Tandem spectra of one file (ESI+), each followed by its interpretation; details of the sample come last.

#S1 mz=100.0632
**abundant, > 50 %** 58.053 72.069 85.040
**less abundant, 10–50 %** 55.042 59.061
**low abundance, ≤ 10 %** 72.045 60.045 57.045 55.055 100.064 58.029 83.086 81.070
Precursor loses CO to 72.069, C2H2O to 58.053, CH3NO to 55.042. Fragments with one fitting formula: 85.040 C3H5N2O+, 72.045 C3H6NO+, 60.045 C2H6NO+, 59.061 C2H7N2+. No formula scored well. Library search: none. tR 4 s.

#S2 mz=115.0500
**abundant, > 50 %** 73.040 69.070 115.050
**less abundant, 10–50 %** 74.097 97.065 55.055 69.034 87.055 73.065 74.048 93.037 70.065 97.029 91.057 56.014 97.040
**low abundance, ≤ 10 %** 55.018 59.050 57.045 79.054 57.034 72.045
Ion C4H7N2O2+, likely [M+H]+ of C4H6N2O2; structure open. tR 7 s.

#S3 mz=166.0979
**abundant, > 50 %** 124.087 [C6H10N3+ loss of C2H2O] 166.098 [precursor]
**less abundant, 10–50 %** 125.083 125.072 [C6H9N2O+ loss of C2H3N] 148.087 [C8H10N3+ loss of H2O] 83.061 [C4H7N2+ loss of C4H5NO]
**low abundance, ≤ 10 %** 87.044 84.960 115.965 133.975 125.090 84.045 149.071 148.076 59.061 116.972 125.108
Ion C8H12N3O+, likely [M+H]+ of C8H11N3O; structure open. Estimated probability 0.87. tR 9 s.
Ranked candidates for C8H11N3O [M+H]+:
N-(2,5-dimethylpyrimidin-4-yl)acetamide, CC(=O)Nc1nc(C)ncc1C (in silico) (9%)
CC(=O)Nc1cnc(C)nc1C (in silico) (4%)
CC(=O)Nc1nc(C)cnc1C (in silico) (4%)
something else (83%)

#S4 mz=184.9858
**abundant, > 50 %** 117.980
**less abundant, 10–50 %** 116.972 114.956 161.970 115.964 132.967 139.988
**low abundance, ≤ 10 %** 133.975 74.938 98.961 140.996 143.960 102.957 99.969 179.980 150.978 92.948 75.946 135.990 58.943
Likely inorganic or metal-containing ion. Estimated probability 0.80. tR 11 s.

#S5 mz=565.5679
**abundant, > 50 %** 310.310 [C20H40NO+] 282.279 [C18H36NO+]
**less abundant, 10–50 %** 309.328 [C20H41N2+] 299.306 [C18H39N2O+] 327.337 [C20H43N2O+] 281.295 [C18H37N2+]
**low abundance, ≤ 10 %** 494.827 311.313 214.152 409.853 98.015 231.973
Tentatively N-[2-(hexadecanoylamino)ethyl]octadecanamide, CCCCCCCCCCCCCCCCCC(=O)NCCNC(=O)CCCCCCCCCCCCCCC or a related isomer (C36H72N2O2, [M+H]+). Likely class: Fatty Acyls. Estimated probability 0.52. tR 18 s.
Ranked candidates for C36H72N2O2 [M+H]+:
N-[2-(hexadecanoylamino)ethyl]octadecanamide, CCCCCCCCCCCCCCCCCC(=O)NCCNC(=O)CCCCCCCCCCCCCCC (43%)
something else (57%)

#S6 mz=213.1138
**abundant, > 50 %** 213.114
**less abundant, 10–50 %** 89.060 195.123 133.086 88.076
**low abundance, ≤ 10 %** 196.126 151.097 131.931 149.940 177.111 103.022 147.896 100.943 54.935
Fragments with one fitting formula: 133.086 C6H13O3+, 89.060 C4H9O2+. Often a marker: 133.086 (polyethylene glycol unit), 89.060 (polyethylene glycol unit); isomers are possible. No formula scored well. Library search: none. tR 20 s.

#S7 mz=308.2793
**abundant, > 50 %** 151.097 [C6H15O4+] 89.060
**less abundant, 10–50 %** 71.086 [C5H11+] 85.101 [C6H13+] 291.253 [C16H35O4+ loss of NH3] 57.070 [C4H9+] 133.086
**low abundance, ≤ 10 %** 90.977 172.981 162.998 209.784 296.915 222.936 112.116
Tentatively 2-[2-(2-decoxyethoxy)ethoxy]ethanol, CCCCCCCCCCOCCOCCOCCO or a related isomer (C16H34O4, [M+NH4]+). Estimated probability 0.52. tR 21 s.
Ranked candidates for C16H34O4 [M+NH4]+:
2-[2-(2-decoxyethoxy)ethoxy]ethanol, CCCCCCCCCCOCCOCCOCCO (30%)
2-[2-[2-(8-methylnonoxy)ethoxy]ethoxy]ethanol, CC(C)CCCCCCCOCCOCCOCCO (14%)
2-[2-[2-(3-methylnonoxy)ethoxy]ethoxy]ethanol, CCCCCCC(C)CCOCCOCCOCCO (6%)
2-[2-[2-(7-methylnonoxy)ethoxy]ethoxy]ethanol, CCC(C)CCCCCCOCCOCCOCCO (4%)
something else (46%)

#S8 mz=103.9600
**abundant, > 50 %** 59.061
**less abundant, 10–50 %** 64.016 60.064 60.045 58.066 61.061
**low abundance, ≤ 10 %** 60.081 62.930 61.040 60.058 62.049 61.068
No formula scored well. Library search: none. tR 22 s.

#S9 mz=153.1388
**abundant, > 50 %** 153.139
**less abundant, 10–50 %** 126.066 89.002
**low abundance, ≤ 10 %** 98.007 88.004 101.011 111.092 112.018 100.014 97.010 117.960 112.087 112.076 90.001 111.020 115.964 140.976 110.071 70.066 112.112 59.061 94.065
Ion formula probably C9H17N2+. Another ion of the same compound would help confirm this. tR 23 s.

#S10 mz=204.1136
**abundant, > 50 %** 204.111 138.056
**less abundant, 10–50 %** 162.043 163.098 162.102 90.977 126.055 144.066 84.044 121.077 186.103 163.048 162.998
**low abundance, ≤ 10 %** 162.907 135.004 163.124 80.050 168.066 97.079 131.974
Precursor loses H2O to 186.103, C2H2O to 162.102. Fragments with one fitting formula: 162.102 C9H12N3+, 121.077 C7H9N2+, 84.044 C4H6NO+, 80.050 C5H6N+. Often a marker: 84.044 (glutamate or glutamine fragment); isomers are possible. No formula scored well. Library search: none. tR 26 s.

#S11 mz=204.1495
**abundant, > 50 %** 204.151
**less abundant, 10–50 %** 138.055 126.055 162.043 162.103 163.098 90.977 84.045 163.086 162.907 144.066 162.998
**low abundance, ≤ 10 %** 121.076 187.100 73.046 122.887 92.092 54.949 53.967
Precursor loses C3H6 to 162.103. Fragments with one fitting formula: 121.076 C7H9N2+. No formula scored well. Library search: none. tR 26 s.

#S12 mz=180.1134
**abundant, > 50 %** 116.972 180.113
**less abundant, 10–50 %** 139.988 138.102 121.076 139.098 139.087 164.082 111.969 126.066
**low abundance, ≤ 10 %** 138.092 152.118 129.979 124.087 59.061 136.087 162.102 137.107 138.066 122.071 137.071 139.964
Ion formula probably C9H14N3O+. The call may need more than this one scan. tR 29 s.

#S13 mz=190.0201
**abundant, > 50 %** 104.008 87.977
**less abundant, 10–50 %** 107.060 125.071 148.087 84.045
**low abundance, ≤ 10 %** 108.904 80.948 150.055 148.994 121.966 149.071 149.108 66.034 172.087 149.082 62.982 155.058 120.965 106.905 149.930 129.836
No formula scored well. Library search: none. tR 32 s.

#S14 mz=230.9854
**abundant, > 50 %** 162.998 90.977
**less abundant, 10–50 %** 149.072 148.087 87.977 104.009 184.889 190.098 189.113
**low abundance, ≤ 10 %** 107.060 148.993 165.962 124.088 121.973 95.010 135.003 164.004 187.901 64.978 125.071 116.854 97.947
No formula scored well. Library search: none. tR 34 s.

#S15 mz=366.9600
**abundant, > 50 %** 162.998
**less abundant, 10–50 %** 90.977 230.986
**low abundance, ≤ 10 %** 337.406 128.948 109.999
Likely inorganic or metal-containing ion. Estimated probability 0.80. tR 34 s.

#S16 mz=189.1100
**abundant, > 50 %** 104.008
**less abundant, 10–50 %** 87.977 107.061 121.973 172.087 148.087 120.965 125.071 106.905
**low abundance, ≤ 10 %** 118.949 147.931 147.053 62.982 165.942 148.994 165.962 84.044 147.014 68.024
Fragments with one fitting formula: 107.061 C6H7N2+. No formula scored well. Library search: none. tR 37 s.

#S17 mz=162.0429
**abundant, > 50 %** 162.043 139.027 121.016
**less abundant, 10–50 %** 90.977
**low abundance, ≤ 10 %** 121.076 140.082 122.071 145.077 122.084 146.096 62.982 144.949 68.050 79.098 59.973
No formula scored well. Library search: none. tR 37 s.

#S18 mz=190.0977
**abundant, > 50 %** 190.097 [precursor]
**less abundant, 10–50 %** 107.061 [C6H7N2+ loss of C4H5NO] 125.071 [C6H9N2O+ loss of C4H3N] 84.045 [C4H6NO+] 148.087 [C8H10N3+ loss of C2H2O] 150.055 104.008
**low abundance, ≤ 10 %** 66.034 [C4H4N+] 172.087 [C10H10N3+ loss of H2O] 121.966 108.904 87.977 107.967 149.070 [C8H9N2O+ loss of C2H3N] 149.108 149.082 173.083 149.931 173.107 80.948 162.103 108.056
Ion formula probably C10H12N3O+. Estimated probability 0.66. tR 39 s.
Ranked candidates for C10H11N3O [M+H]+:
Cc1cc(C)n2c(=O)cc(C)nc2n1 (in silico) (11%)
something else (89%)

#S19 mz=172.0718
**abundant, > 50 %** 59.061 [C2H7N2+] 87.092 131.082
**less abundant, 10–50 %** 85.076 [C4H9N2+ loss of C2HNO3] 148.977 113.071 [C5H9N2O+ loss of CHNO2] 72.045 [C3H6NO+] 90.977 150.014 130.061 [C4H8N3O2+ loss of C2H2O] 89.071 [C3H9N2O+ loss of C3HNO2] 114.091 87.044 [C4H7O2+ loss of C2H3N3O] 72.081 [C4H10N+ loss of C2N2O3] 149.941 122.019 100.112 101.108 71.061 [C3H7N2+] 101.071 [C4H9N2O+ loss of C2HNO2] 60.045 [C2H6NO+] 130.159
Ion C6H10N3O3+, likely [M+H]+ of C6H9N3O3; structure open. Estimated probability 0.87. tR 40 s.
Ranked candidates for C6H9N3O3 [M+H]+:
CC(=O)NC1CNC(=O)NC1=O (in silico) (7%)
N-[(2,5-dioxoimidazolidin-4-yl)methyl]acetamide, CC(=O)NCC1NC(=O)NC1=O (6%)
N-(3-methyl-2,5-dioxoimidazolidin-4-yl)acetamide, CC(=O)NC1C(=O)NC(=O)N1C (4%)
something else (83%)

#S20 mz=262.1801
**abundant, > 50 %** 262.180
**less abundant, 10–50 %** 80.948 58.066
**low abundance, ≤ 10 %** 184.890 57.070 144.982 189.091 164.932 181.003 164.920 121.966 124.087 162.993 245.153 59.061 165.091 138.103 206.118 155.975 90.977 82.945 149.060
Ion formula probably C16H24NO2+. The call may need more than this one scan. tR 41 s.

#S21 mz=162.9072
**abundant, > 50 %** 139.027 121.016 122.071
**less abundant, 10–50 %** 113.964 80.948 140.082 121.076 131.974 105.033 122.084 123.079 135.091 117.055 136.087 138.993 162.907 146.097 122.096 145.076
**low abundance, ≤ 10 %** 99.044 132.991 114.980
No formula scored well. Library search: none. tR 42 s.

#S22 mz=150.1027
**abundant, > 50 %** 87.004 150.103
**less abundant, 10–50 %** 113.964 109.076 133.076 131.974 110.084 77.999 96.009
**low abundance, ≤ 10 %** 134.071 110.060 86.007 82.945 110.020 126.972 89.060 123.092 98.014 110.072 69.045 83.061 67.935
The ion is C8H12N3+. A better scan would help confirm this. tR 42 s.

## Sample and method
Acquired on: Q Exactive
Study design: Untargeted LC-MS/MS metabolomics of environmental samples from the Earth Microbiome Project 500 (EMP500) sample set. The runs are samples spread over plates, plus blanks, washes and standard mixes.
Run type: blank
Method: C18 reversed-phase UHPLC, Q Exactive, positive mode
Title: EMP 500 Metabolomics
Accession: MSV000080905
